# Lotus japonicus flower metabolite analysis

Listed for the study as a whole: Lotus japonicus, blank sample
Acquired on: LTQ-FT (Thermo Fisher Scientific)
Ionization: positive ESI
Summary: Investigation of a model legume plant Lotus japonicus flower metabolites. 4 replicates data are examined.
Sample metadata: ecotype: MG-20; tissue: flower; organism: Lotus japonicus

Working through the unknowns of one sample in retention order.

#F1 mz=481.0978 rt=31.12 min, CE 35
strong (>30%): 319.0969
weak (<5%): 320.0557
Tentatively Quercetagitrin, O=c1c(O)c(-c2ccc(O)c(O)c2)oc2cc(OC3OC(CO)C(O)C(O)C3O)c(O)c(O)c12 or a related isomer (C21H20O13, [M+H]+). Likely class: Flavonoids. This scan alone may not settle the call. (p = 0.60).
Chance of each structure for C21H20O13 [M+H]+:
  Gossypin, O=c1c(O)c(-c2ccc(O)c(O)c2)oc2c(OC3OC(CO)C(O)C(O)C3O)c(O)cc(O)c12, p=0.16
  Quercetagitrin, O=c1c(O)c(-c2ccc(O)c(O)c2)oc2cc(OC3OC(CO)C(O)C(O)C3O)c(O)c(O)c12, p=0.03
  none of these, p=0.81

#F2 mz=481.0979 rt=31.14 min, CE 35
strong (>30%): 319.0462 [C15H11O8+ (C6H10O5 lost)]
Tentatively Quercetagitrin, O=c1c(O)c(-c2ccc(O)c(O)c2)oc2cc(OC3OC(CO)C(O)C(O)C3O)c(O)c(O)c12 or a related isomer (C21H20O13, [M+H]+). Likely class: Flavonoids. This scan alone may not settle the call. (p = 0.60).
Chance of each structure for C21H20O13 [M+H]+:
  Gossypin, O=c1c(O)c(-c2ccc(O)c(O)c2)oc2c(OC3OC(CO)C(O)C(O)C3O)c(O)cc(O)c12, p=0.16
  Quercetagitrin, O=c1c(O)c(-c2ccc(O)c(O)c2)oc2cc(OC3OC(CO)C(O)C(O)C3O)c(O)c(O)c12, p=0.03
  none of these, p=0.81

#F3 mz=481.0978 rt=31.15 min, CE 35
strong (>30%): 319.0435 [C15H11O8+ (C6H10O5 lost)]
Tentatively Quercetagitrin, O=c1c(O)c(-c2ccc(O)c(O)c2)oc2cc(OC3OC(CO)C(O)C(O)C3O)c(O)c(O)c12 or a related isomer (C21H20O13, [M+H]+). This scan alone may not settle the call. (p = 0.60).
Chance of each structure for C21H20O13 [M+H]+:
  Gossypin, O=c1c(O)c(-c2ccc(O)c(O)c2)oc2c(OC3OC(CO)C(O)C(O)C3O)c(O)cc(O)c12, p=0.16
  Quercetagitrin, O=c1c(O)c(-c2ccc(O)c(O)c2)oc2cc(OC3OC(CO)C(O)C(O)C3O)c(O)c(O)c12, p=0.03
  none of these, p=0.81

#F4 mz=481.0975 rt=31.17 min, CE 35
strong (>30%): 319.0679 [C12H15O10+ (C9H6O3 lost)]
Tentatively Quercetagitrin, O=c1c(O)c(-c2ccc(O)c(O)c2)oc2cc(OC3OC(CO)C(O)C(O)C3O)c(O)c(O)c12 or a related isomer (C21H20O13, [M+H]+). Likely class: Flavonoids. This scan alone may not settle the call. (p = 0.60).
Chance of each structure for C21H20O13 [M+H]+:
  Gossypin, O=c1c(O)c(-c2ccc(O)c(O)c2)oc2c(OC3OC(CO)C(O)C(O)C3O)c(O)cc(O)c12, p=0.16
  Quercetagitrin, O=c1c(O)c(-c2ccc(O)c(O)c2)oc2cc(OC3OC(CO)C(O)C(O)C3O)c(O)c(O)c12, p=0.03
  none of these, p=0.81

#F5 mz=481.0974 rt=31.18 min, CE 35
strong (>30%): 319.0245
Tentatively Quercetagitrin, O=c1c(O)c(-c2ccc(O)c(O)c2)oc2cc(OC3OC(CO)C(O)C(O)C3O)c(O)c(O)c12 or a related isomer (C21H20O13, [M+H]+). This scan alone may not settle the call. (p = 0.60).
Chance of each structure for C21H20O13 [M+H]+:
  Gossypin, O=c1c(O)c(-c2ccc(O)c(O)c2)oc2c(OC3OC(CO)C(O)C(O)C3O)c(O)cc(O)c12, p=0.16
  Quercetagitrin, O=c1c(O)c(-c2ccc(O)c(O)c2)oc2cc(OC3OC(CO)C(O)C(O)C3O)c(O)c(O)c12, p=0.03
  none of these, p=0.81

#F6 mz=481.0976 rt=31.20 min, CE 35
strong (>30%): 319.0459 [C15H11O8+ (C6H10O5 lost)]
Tentatively Quercetagitrin, O=c1c(O)c(-c2ccc(O)c(O)c2)oc2cc(OC3OC(CO)C(O)C(O)C3O)c(O)c(O)c12 or a related isomer (C21H20O13, [M+H]+). Likely class: Flavonoids. (p = 0.58).
Chance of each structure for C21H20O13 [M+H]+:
  Gossypin, O=c1c(O)c(-c2ccc(O)c(O)c2)oc2c(OC3OC(CO)C(O)C(O)C3O)c(O)cc(O)c12, p=0.20
  Quercetagitrin, O=c1c(O)c(-c2ccc(O)c(O)c2)oc2cc(OC3OC(CO)C(O)C(O)C3O)c(O)c(O)c12, p=0.04
  none of these, p=0.76

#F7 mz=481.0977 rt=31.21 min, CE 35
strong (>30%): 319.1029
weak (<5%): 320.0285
Ion formula probably C21H21O13+. This scan alone may not settle the call.

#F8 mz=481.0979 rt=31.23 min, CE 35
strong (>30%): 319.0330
Ion formula probably C21H21O13+. This scan alone may not settle the call. Much of the strong signal is not assigned to this ion.

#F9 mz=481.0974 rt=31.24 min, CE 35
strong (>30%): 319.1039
Ion formula probably C21H21O13+. This scan alone may not settle the call.

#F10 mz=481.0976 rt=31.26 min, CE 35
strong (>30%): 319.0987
Tentatively Quercetagitrin, O=c1c(O)c(-c2ccc(O)c(O)c2)oc2cc(OC3OC(CO)C(O)C(O)C3O)c(O)c(O)c12 or a related isomer (C21H20O13, [M+H]+). Likely class: Flavonoids. This scan alone may not settle the call. (p = 0.60).
Chance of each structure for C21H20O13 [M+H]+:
  Gossypin, O=c1c(O)c(-c2ccc(O)c(O)c2)oc2c(OC3OC(CO)C(O)C(O)C3O)c(O)cc(O)c12, p=0.16
  Quercetagitrin, O=c1c(O)c(-c2ccc(O)c(O)c2)oc2cc(OC3OC(CO)C(O)C(O)C3O)c(O)c(O)c12, p=0.03
  none of these, p=0.81

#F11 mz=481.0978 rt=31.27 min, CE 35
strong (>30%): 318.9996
Ion formula probably C21H21O13+. This scan alone may not settle the call. Much of the strong signal is not assigned to this ion.

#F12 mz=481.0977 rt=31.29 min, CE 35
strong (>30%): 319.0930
Ion formula probably C21H21O13+. This scan alone may not settle the call. Much of the strong signal is not assigned to this ion.

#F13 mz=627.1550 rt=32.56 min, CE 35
strong (>30%): 303.0922 [C9H19O11+]
medium (5-30%): 464.9417
Ion formula probably C27H31O17+. (p = 0.64)

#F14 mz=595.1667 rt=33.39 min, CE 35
strong (>30%): 287.1172 433.0261 [C15H13O15+ (C12H18 lost)]
medium (5-30%): 434.0286
weak (<5%): 449.0834
Ion formula probably C27H31O15+. This scan alone may not settle the call. (p = 0.71)

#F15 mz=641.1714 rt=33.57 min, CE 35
strong (>30%): 317.1357 [C18H21O5+]
medium (5-30%): 478.8813
weak (<5%): 302.1450
Ion formula probably C28H33O17+. This scan alone may not settle the call. (p = 0.69)

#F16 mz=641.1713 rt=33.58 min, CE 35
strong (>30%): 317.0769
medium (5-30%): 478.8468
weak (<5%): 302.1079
Ion formula probably C28H33O17+. This scan alone may not settle the call. Much of the strong signal is not assigned to this ion.

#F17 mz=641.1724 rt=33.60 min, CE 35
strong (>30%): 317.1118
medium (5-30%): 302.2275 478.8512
Ion formula probably C28H33O17+. This scan alone may not settle the call. Much of the strong signal is not assigned to this ion.

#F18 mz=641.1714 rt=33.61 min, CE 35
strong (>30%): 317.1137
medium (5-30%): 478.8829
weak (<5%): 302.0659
Ion formula probably C28H33O17+. This scan alone may not settle the call. Much of the strong signal is not assigned to this ion.

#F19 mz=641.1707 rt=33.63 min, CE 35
strong (>30%): 317.0979 [C24H13O+]
medium (5-30%): 478.8941
weak (<5%): 302.1083
Tentatively Isorhamnetin-3,7-di-O-glucoside, COc1cc(-c2oc3cc(OC4OC(CO)C(O)C(O)C4O)cc(O)c3c(=O)c2OC2OC(CO)C(O)C(O)C2O)ccc1O or a related isomer (C28H32O17, [M+H]+). This scan alone may not settle the call. (p = 0.67).
Chance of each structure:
  Isorhamnetin-3,7-di-O-glucoside, COc1cc(-c2oc3cc(OC4OC(CO)C(O)C(O)C4O)cc(O)c3c(=O)c2OC2OC(CO)C(O)C(O)C2O)ccc1O as [M+H]+, p=0.18
  Isorhamnetin 3-gentiobioside, COc1cc(-c2oc3cc(O)cc(O)c3c(=O)c2OC2OC(COC3OC(CO)C(O)C(O)C3O)C(O)C(O)C2O)ccc1O as [M+H]+, p=0.05
  COc1c(-c2ccc(OC3OC(CO)C(O)C(O)C3O)c(O)c2)oc2cc(OC3OC(CO)C(O)C(O)C3O)cc(O)c2c1=O as [M+H]+, p=0.03
  Petunidin 3,5-O-diglucoside, COc1cc(-c2[o+]c3cc(O)cc(OC4OC(CO)C(O)C(O)C4O)c3cc2OC2OC(CO)C(O)C(O)C2O)cc(O)c1O as [M]+, p=0.03
  Petunidin 3-gentiobioside, COc1cc(-c2[o+]c3cc(O)cc(O)c3cc2OC2OC(COC3OC(CO)C(O)C(O)C3O)C(O)C(O)C2O)cc(O)c1O as [M]+, p=0.03
  none of these, p=0.68

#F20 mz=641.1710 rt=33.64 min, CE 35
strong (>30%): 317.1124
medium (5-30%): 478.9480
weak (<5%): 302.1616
Ion formula probably C28H33O17+. This scan alone may not settle the call. Much of the strong signal is not assigned to this ion.

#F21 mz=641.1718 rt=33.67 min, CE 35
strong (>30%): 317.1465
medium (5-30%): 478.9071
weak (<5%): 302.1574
Ion formula probably C28H33O17+. This scan alone may not settle the call.

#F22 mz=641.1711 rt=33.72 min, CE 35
strong (>30%): 317.0964 [C24H13O+]
medium (5-30%): 478.9132
weak (<5%): 302.2133
Ion formula probably C28H33O17+. This scan alone may not settle the call. (p = 0.69)

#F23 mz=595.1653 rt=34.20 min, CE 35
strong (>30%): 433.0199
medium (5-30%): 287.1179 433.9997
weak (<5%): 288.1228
Ion formula probably C27H31O15+. This scan alone may not settle the call. Much of the strong signal is not assigned to this ion.

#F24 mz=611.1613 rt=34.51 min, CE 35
strong (>30%): 287.0748 [C12H15O8+]
medium (5-30%): 449.0093
The ion is C27H31O16+. This scan alone may not settle the call. (p = 0.92).
Chance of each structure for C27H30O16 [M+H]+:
  Cyanidin-3,5-di-O-glucoside, [O-]c1cc(-c2[o+]c3cc(O)cc(OC4OC(CO)C(O)C(O)C4O)c3cc2OC2OC(CO)C(O)C(O)C2O)ccc1O, p=0.30
  Cyanidin-3-O-sophoroside, [O-]c1cc(-c2[o+]c3cc(O)cc(O)c3cc2OC2OC(CO)C(O)C(O)C2OC2OC(CO)C(O)C(O)C2O)ccc1O, p=0.04
  Luteolin-7,3'-di-O-glucoside, O=c1cc(-c2ccc(O)c(OC3OC(CO)C(O)C(O)C3O)c2)oc2cc(OC3OC(CO)C(O)C(O)C3O)cc(O)c12, p=0.03
  none of these, p=0.63

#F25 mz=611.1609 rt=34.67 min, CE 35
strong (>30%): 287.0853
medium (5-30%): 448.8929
The ion is C27H31O16+. This scan alone may not settle the call. (p = 0.92).
Chance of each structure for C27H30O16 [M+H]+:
  Cyanidin-3,5-di-O-glucoside, [O-]c1cc(-c2[o+]c3cc(O)cc(OC4OC(CO)C(O)C(O)C4O)c3cc2OC2OC(CO)C(O)C(O)C2O)ccc1O, p=0.30
  Cyanidin-3-O-sophoroside, [O-]c1cc(-c2[o+]c3cc(O)cc(O)c3cc2OC2OC(CO)C(O)C(O)C2OC2OC(CO)C(O)C(O)C2O)ccc1O, p=0.04
  Luteolin-7,3'-di-O-glucoside, O=c1cc(-c2ccc(O)c(OC3OC(CO)C(O)C(O)C3O)c2)oc2cc(OC3OC(CO)C(O)C(O)C3O)cc(O)c12, p=0.03
  none of these, p=0.63
